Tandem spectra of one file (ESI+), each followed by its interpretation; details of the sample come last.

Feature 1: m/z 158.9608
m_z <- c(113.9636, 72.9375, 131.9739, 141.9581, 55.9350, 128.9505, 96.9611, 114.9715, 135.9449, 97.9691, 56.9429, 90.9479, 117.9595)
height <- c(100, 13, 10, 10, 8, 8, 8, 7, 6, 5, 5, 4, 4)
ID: Likely inorganic or metal-containing ion. tR 14.9 min.

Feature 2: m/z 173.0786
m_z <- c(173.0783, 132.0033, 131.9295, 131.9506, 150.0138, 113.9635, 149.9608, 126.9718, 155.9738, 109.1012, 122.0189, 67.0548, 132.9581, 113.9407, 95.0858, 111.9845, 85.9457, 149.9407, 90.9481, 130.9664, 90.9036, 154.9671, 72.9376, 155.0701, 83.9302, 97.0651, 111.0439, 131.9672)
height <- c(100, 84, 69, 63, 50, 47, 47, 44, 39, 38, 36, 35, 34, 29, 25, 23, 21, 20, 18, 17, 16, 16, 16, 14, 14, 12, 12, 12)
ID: Ion formula probably C6H14NaO4+. This spectrum alone may not be enough to confirm it. Some main peaks are unassigned, so the spectrum may be mixed. tR 14.9 min.

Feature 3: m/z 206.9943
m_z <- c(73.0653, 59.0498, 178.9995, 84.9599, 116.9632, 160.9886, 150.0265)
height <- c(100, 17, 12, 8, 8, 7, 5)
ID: Mass differences fit CO to 178.9995. tR 14.9 min.

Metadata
Organisms in the study include: Bacteria, Fungi
Instrument: Q Exactive Plus
Setting: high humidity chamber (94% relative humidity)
Material: building material coupon swab
Data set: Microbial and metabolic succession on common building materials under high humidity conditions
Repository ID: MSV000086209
